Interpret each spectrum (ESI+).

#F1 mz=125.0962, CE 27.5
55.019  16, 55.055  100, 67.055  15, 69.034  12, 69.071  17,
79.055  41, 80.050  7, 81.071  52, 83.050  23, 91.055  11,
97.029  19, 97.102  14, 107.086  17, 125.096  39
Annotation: Ion C8H13O+, likely [M+H]+ of C8H12O; structure open.
Peak assignments: 125.096: C8H13O+ precursor | 107.086: C8H11+ | 97.102: C7H13+ | 91.055: C7H7+ | 83.050: C5H7O+ | 81.071: C6H9+ | 79.055: C6H7+ | 69.071: C5H9+ | 69.034: C4H5O+ | 67.055: C5H7+ | 55.055: C4H7+ | 55.019: C3H3O+

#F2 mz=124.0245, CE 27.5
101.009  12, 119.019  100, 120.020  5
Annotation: Likely magnesium adduct ion: MgC4H6NO2+.

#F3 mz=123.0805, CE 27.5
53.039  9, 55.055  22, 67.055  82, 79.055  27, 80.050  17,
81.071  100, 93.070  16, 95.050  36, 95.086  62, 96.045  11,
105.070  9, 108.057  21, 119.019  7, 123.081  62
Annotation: Ion C8H11O+, likely [M+H]+ of C8H10O; structure open.
Peak assignments: 123.081: C8H11O+ precursor | 108.057: C7H8O+• | 105.070: C8H9+ | 95.086: C7H11+ | 95.050: C6H7O+ | 93.070: C7H9+ | 81.071: C6H9+ | 79.055: C6H7+ | 67.055: C5H7+ | 55.055: C4H7+ | 53.039: C4H5+
Ranked candidates for C8H10O [M+H]+: 4-Ethylphenol, CCc1ccc(O)cc1: 0.06 | 2-Phenylethanol, OCCc1ccccc1: 0.03 | 2-Ethylphenol, CCc1ccccc1O: 0.03 | other: 0.88

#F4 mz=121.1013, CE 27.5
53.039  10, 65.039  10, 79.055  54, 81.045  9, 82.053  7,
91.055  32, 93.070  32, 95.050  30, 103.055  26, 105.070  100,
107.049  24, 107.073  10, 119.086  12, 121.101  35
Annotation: Best ion formula, uncertain: C9H13+.
Peak assignments: 121.101: C9H13+ precursor | 105.070: C8H9+ | 93.070: C7H9+ | 91.055: C7H7+ | 79.055: C6H7+ | 65.039: C5H5+ | 53.039: C4H5+
Ranked candidates: 2,6-dimethylhept-5-en-3-yn-2-ol, CC(C)=CC#CC(C)(C)O as [M+H-H2O]+: 0.09 | 1,2,4-Trimethylbenzene, Cc1ccc(C)c(C)c1 as [M+H]+: 0.05 | 2-methylocta-3,5,7-trien-2-ol, C=CC=CC=CC(C)(C)O as [M+H-H2O]+: 0.03 | other: 0.83

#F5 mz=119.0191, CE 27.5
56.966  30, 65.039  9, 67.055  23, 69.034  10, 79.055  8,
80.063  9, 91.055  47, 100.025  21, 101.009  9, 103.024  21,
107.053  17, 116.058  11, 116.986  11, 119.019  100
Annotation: Mass differences fit H2O to 101.009. Formula: undetermined. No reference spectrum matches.

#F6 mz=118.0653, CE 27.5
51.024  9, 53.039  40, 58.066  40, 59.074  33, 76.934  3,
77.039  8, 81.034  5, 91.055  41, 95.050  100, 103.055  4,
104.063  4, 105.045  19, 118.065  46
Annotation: Best ion formula, uncertain: C8H8N+.

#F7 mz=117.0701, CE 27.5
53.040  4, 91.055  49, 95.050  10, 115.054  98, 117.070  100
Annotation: The ion is C9H9+.

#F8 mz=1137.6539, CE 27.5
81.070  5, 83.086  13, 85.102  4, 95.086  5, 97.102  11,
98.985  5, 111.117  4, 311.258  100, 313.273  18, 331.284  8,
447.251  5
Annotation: Fragments with one fitting formula: 97.102 C7H13+, 95.086 C7H11+, 83.086 C6H11+. Formula: undetermined. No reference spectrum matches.

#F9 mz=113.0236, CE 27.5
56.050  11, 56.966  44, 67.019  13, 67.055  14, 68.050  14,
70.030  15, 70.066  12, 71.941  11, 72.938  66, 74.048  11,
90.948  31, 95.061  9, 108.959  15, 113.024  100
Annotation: Mass differences fit CH2O2 to 67.019. Formula: undetermined. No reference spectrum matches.

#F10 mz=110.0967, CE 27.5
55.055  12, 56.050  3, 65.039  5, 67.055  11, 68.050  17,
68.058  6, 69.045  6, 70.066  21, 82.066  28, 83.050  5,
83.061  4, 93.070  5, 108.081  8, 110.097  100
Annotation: Ion C7H12N+, likely [M+H]+ of C7H11N; structure open.
Peak assignments: 110.097: C7H12N+ precursor | 93.070: C7H9+ | 82.066: C5H8N+ | 70.066: C4H8N+ | 68.050: C4H6N+ | 67.055: C5H7+ | 65.039: C5H5+ | 56.050: C3H6N+ | 55.055: C4H7+
Ranked candidates for C7H11N [M+H]+: 1-prop-2-ynylpyrrolidine, C#CCN1CCCC1: 0.32 | other: 0.68

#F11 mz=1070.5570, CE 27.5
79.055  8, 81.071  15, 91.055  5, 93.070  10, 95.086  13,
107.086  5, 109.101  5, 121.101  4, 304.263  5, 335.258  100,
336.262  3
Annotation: Fragments with one fitting formula: 95.086 C7H11+, 93.070 C7H9+. Formula: undetermined. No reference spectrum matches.

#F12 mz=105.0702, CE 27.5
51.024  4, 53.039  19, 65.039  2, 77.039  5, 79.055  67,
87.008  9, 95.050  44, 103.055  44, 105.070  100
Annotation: The ion is C8H9+.

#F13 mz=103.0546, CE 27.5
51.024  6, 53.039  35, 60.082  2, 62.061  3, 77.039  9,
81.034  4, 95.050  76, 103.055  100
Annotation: Best ion formula, uncertain: C8H7+. This spectrum alone may not be enough to confirm it.

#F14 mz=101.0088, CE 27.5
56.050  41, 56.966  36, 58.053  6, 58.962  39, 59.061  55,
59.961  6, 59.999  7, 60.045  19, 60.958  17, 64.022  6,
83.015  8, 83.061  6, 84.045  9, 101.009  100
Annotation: Mass differences fit C3H6 to 58.962. Formula: undetermined. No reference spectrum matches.

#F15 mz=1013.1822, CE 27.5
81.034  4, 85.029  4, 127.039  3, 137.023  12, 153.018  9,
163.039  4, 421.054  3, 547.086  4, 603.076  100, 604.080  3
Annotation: Best ion formula, uncertain: C45H41O27+.
Peak assignments: 603.076: C30H19O14+ | 163.039: C9H7O3+ | 153.018: C7H5O4+ | 137.023: C7H5O3+ | 85.029: C4H5O2+

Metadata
Study organism: Morus alba
Instrument: Q Exactive
Project: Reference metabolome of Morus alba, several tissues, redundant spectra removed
